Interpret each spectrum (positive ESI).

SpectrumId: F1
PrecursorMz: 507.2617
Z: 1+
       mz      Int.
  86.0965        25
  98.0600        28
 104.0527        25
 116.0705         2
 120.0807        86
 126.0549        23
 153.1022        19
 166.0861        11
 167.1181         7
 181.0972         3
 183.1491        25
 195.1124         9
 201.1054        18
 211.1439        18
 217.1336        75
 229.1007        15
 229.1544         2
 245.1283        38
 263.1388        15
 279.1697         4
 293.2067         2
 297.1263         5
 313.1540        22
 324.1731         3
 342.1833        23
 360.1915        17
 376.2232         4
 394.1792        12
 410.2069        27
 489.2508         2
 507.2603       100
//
By mass alone: 167.1181 C9H15N2O+, 153.1022 C8H13N2O+, 126.0549 C6H8NO2+, 120.0807 C8H10N+, 98.0600 C5H8NO+, 86.0965 C5H12N+. Possible markers: 120.0807 (phenylalanine immonium), 86.0965 (leucine or isoleucine immonium). Tentative formulas, best first: C31H36N2NaO3+, score 0.10. Elutes at 2.9 min.

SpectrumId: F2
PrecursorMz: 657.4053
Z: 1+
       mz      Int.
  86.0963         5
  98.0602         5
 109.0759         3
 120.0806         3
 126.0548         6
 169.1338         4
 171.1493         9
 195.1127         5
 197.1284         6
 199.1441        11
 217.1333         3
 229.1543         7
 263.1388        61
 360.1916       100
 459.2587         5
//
By mass alone: 171.1493 C9H19N2O+, 98.0602 C5H8NO+, 86.0963 C5H12N+. Elutes at 2.9 min.

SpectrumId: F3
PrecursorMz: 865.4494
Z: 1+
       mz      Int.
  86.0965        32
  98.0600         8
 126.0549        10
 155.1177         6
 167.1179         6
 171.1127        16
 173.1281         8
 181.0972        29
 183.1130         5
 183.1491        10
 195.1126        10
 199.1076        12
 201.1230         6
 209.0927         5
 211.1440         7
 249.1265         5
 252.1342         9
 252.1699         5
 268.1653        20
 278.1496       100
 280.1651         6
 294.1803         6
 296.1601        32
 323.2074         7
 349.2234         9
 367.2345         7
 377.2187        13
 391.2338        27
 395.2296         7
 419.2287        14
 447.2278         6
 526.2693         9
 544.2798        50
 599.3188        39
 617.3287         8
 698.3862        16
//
By mass alone: 171.1127 C8H15N2O2+, 167.1179 C9H15N2O+, 126.0549 C6H8NO2+, 98.0600 C5H8NO+, 86.0965 C5H12N+. Possible markers: 86.0965 (leucine or isoleucine immonium). Elutes at 2.9 min.

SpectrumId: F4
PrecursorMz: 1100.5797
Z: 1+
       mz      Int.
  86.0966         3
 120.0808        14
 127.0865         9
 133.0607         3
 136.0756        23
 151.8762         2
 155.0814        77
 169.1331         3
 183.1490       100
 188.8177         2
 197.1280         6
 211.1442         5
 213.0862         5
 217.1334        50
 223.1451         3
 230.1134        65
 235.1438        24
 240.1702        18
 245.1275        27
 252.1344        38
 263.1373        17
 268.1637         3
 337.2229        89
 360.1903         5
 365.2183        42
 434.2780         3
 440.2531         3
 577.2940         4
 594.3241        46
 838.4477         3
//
Tentatively CCC(C)C(NC(=O)C1CCCN1C(=O)CNC(=O)C1CCCN1C(=O)C(Cc1ccccc1)NC(=O)C1CCCN1C(=O)C(Cc1ccc(O)cc1)NC(=O)C(N)C(C)C)C(=O)N1CCCC1C(=O)NC(CC(N)=O)C(=O)O or a related isomer (C55H77N11O13, [M+H]+). Elutes at 3.0 min.
Possible structures for C55H77N11O13 [M+H]+ (probability): CCC(C)C(NC(=O)C1CCCN1C(=O)CNC(=O)C1CCCN1C(=O)C(Cc1ccccc1)NC(=O)C1CCCN1C(=O)C(Cc1ccc(O)cc1)NC(=O)C(N)C(C)C)C(=O)N1CCCC1C(=O)NC(CC(N)=O)C(=O)O (20%); something else (80%)
Peaks: 252.1344 = C12H18N3O3+; 245.1275 = C14H17N2O2+; 240.1702 = C12H22N3O2+; 235.1438 = C13H19N2O2+; 230.1134 = C9H16N3O4+; 217.1334 = C13H17N2O+; 213.0862 = C9H13N2O4+; 211.1442 = C11H19N2O2+; 197.1280 = C10H17N2O2+; 183.1490 = C10H19N2O+; 155.0814 = C7H11N2O2+; 136.0756 = C8H10NO+; 127.0865 = C6H11N2O+; 120.0808 = C8H10N+

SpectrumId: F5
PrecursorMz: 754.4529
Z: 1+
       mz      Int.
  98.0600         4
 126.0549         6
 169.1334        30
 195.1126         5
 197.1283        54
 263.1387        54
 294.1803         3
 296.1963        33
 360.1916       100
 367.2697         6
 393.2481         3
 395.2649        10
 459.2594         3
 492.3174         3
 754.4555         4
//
Likely formula C39H59N7O8 ([M+H]+, ion C39H60N7O8+). Elutes at 3.0 min.
Possible structures for C39H59N7O8 [M+H]+ (probability): CC(C)C(N)C(=O)N1CCCC1C(=O)NC(C(=O)NC(C(=O)N1CCCC1C(=O)N1CCCC1C(=O)NC(Cc1ccccc1)C(=O)O)C(C)C)C(C)C (in silico) (12%); something else (88%)
Peaks: 754.4555 = precursor; 296.1963 = C15H26N3O3+; 263.1387 = C14H19N2O3+; 197.1283 = C10H17N2O2+; 195.1126 = C10H15N2O2+; 169.1334 = C9H17N2O+; 126.0549 = C6H8NO2+; 98.0600 = C5H8NO+

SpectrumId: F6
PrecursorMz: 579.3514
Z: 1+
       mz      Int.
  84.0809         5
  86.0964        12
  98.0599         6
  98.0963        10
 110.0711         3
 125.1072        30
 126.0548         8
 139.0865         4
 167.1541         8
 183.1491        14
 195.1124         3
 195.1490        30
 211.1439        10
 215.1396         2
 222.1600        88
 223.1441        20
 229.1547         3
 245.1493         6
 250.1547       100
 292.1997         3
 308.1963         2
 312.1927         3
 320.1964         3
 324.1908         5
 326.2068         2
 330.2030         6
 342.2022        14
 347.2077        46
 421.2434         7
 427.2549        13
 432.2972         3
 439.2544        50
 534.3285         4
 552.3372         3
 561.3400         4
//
By mass alone: 167.1541 C10H19N2+, 125.1072 C7H13N2+, 98.0963 C6H12N+, 86.0964 C5H12N+, 84.0809 C5H10N+. Tentative formulas, best first: C28H47N6O7+, score 0.10. Elutes at 3.1 min.

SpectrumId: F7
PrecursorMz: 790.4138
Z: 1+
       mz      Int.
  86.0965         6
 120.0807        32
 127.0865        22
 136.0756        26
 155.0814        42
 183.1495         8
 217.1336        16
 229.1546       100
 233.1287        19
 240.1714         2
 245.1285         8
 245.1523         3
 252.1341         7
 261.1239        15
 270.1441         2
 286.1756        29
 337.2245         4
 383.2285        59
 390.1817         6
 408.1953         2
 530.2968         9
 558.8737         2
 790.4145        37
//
[M+H]+ of C41H55N7O9; probably CCC(C)C(NC(=O)C1CCCN1C(=O)CNC(=O)C1CCCN1C(=O)C(Cc1ccccc1)NC(=O)C1CCCN1C(=O)C(N)Cc1ccc(O)cc1)C(=O)O or a near isomer. Elutes at 3.1 min.
Possible structures for C41H55N7O9 [M+H]+ (probability): CCC(C)C(NC(=O)C1CCCN1C(=O)CNC(=O)C1CCCN1C(=O)C(Cc1ccccc1)NC(=O)C1CCCN1C(=O)C(N)Cc1ccc(O)cc1)C(=O)O (76%); something else (24%)
Peaks: 790.4145 = precursor; 530.2968 = C27H40N5O6+; 390.1817 = C23H24N3O3+; 286.1756 = C13H24N3O4+; 261.1239 = C14H17N2O3+; 252.1341 = C12H18N3O3+; 245.1285 = C14H17N2O2+; 233.1287 = C13H17N2O2+; 229.1546 = C11H21N2O3+; 217.1336 = C13H17N2O+; 183.1495 = C10H19N2O+; 155.0814 = C7H11N2O2+; 136.0756 = C8H10NO+; 127.0865 = C6H11N2O+; 120.0807 = C8H10N+; 86.0965 = C5H12N+

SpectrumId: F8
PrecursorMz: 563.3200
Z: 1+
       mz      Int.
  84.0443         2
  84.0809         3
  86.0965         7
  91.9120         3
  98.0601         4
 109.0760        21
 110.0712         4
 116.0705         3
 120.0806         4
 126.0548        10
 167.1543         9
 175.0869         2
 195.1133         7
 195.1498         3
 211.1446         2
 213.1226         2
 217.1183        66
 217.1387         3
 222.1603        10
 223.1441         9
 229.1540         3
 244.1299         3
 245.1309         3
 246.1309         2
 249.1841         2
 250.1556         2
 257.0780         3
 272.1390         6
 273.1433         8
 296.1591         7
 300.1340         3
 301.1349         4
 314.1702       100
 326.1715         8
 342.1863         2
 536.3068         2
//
By mass alone: 167.1543 C10H19N2+, 109.0760 C6H9N2+, 86.0965 C5H12N+. Elutes at 3.2 min.

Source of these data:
Organism or sample type: Pseudomonas
MS platform: Q Exactive
Study: Fractions Pseudomonas
Keywords: Bioactivity guided fractionation
